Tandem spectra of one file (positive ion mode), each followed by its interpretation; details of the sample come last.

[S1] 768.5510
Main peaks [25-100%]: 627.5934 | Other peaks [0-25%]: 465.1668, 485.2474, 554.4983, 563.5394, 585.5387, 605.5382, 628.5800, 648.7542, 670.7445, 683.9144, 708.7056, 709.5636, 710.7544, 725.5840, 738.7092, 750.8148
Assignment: Best ion formula, uncertain: C43H79NO8P+. RT = 89.7 min

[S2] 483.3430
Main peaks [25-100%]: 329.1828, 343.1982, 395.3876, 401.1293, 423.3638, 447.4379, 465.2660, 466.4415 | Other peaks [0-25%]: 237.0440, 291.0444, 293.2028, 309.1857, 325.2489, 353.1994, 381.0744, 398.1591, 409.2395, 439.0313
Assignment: Best ion formula, uncertain: C29H48NaO4+. This scan alone may not settle the call. RT = 89.3 min

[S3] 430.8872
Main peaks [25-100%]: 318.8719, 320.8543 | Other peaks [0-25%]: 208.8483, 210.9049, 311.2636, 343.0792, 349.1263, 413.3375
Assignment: Reads as inorganic or metal-containing ion. This scan alone may not settle the call. Confidence 0.78. RT = 90.0 min

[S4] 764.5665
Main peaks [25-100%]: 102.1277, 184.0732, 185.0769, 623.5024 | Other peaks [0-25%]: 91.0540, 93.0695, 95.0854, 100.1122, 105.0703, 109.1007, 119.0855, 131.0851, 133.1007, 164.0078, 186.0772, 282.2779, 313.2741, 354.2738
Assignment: By mass alone: 131.0851 C10H11+, 105.0703 C8H9+, 102.1277 C6H16N+, 95.0854 C7H11+. No confident formula. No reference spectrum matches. RT = 89.4 min

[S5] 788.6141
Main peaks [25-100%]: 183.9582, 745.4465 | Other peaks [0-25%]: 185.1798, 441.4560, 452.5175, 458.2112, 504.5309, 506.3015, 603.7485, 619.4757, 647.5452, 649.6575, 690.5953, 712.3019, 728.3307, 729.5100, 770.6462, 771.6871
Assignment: Best ion formula, uncertain: C44H87NO8P+. RT = 89.6 min

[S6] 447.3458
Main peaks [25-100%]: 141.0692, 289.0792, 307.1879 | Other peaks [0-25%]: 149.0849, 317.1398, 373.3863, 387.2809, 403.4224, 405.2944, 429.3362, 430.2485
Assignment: Ion formula C28H47O4+; adduct and structure open. This scan alone may not settle the call. RT = 88.8 min

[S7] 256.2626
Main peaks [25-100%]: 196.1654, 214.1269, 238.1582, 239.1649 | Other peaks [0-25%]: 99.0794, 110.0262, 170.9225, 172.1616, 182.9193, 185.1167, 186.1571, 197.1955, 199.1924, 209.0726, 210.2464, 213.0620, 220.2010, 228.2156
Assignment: Best ion formula, uncertain: C16H34NO+. Some main peaks are unassigned, so the spectrum may be mixed. RT = 89.8 min

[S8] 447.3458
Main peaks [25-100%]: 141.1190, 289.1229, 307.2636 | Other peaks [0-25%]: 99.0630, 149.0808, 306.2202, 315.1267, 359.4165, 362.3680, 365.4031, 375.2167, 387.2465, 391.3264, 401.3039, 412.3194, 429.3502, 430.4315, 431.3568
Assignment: Best ion formula, uncertain: C28H47O4+. Some main peaks are unassigned, so the spectrum may be mixed. RT = 90.0 min

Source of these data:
Sample origin: Mus musculus
Mass spectrometer: LTQ Orbitrap Velos
Time: 2 days
Extract: MPLEx chloroform/methanol, lipid phase
Strain: C57BL/6J
Method: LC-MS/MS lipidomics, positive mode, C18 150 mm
Treatment: West Nile virus E218A mutant
Material: brain cortex
Dataset: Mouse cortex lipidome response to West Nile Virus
Tags: omics, lipidomics, WNV
MassIVE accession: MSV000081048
